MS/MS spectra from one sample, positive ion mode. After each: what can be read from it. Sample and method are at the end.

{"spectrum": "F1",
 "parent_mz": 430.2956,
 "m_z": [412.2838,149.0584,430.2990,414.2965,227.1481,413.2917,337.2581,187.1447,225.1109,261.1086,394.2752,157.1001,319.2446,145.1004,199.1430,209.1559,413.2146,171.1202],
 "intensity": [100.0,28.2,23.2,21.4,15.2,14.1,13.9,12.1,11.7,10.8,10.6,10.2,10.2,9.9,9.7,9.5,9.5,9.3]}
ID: Tentative composition C26H40NO4+. Retention 247 s.
Fragment ions: 145.1004: C11H13+; 157.1001: C12H13+; 394.2752: C26H36NO2+ loss of 2 H2O; 412.2838: C26H38NO3+ loss of H2O; 413.2917: C26H39NO3+•; 430.2990: precursor

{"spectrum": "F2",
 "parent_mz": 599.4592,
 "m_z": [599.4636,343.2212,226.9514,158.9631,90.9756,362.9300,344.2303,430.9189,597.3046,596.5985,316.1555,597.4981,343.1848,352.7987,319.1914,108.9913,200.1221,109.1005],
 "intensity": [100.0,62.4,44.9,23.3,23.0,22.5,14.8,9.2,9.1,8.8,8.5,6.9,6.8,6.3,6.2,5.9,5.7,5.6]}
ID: Low-mass fragments fit 109.1005 C8H13+. No formula scored well. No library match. Retention 570 s.

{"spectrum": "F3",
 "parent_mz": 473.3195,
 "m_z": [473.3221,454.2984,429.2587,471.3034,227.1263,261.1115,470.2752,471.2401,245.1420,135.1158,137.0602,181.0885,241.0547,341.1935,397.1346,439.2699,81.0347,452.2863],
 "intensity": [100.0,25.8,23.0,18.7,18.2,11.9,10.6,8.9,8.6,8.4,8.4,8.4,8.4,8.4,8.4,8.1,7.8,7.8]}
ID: Low-mass fragments fit 137.0602 C8H9O2+. No formula scored well. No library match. Retention 260 s.

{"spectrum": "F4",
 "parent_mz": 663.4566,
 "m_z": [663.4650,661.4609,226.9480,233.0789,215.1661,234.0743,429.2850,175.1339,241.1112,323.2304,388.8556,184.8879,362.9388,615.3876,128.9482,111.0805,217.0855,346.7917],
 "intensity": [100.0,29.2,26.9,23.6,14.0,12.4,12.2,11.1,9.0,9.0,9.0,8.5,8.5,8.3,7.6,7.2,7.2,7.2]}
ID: Low-mass fragments fit 111.0805 C7H11O+. No formula scored well. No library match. Retention 528 s.

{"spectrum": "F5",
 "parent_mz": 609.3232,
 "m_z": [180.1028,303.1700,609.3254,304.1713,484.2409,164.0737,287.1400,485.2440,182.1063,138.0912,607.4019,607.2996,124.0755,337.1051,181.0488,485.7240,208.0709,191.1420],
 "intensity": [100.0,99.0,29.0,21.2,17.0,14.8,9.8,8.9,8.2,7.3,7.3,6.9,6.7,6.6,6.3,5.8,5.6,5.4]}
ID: Low-mass fragments fit 138.0912 C8H12NO+, 124.0755 C7H10NO+. No formula scored well. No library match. Retention 232 s.

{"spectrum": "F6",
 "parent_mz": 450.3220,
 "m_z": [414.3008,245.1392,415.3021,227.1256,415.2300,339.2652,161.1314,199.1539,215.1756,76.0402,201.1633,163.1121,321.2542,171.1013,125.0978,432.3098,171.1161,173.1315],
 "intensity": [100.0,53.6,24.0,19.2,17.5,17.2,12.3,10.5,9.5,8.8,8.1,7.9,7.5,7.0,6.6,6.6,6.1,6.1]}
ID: [M+H]+ of C26H43NO5; best candidate, uncertain: glycodeoxycholic acid, CC(CCC(=O)NCC(=O)O)C1CCC2C3CCC4CC(O)CCC4(C)C3CC(O)C12C. Retention 249 s.

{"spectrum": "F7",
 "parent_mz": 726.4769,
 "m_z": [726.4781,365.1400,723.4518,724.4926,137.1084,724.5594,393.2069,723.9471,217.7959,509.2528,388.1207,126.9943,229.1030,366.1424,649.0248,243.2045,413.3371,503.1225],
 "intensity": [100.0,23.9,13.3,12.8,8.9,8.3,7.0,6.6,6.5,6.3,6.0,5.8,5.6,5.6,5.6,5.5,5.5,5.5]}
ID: No formula scored well. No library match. Retention 471 s.

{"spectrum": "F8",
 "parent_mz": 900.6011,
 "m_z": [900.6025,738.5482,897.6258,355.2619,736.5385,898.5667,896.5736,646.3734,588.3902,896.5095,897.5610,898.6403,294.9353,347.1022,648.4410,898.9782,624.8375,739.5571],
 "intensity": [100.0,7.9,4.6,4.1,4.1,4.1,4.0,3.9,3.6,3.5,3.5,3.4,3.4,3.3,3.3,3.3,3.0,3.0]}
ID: The ion is C46H87NNaO14+. Another ion of the same compound would help confirm this. Retention 510 s.

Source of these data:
Source: Homo sapiens
Acquired on: maXis
Preparation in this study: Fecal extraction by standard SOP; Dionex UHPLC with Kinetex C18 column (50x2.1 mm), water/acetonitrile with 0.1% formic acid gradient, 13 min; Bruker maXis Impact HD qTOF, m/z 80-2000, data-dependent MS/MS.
Material: feces
Dataset: Danone fermentation study
Repository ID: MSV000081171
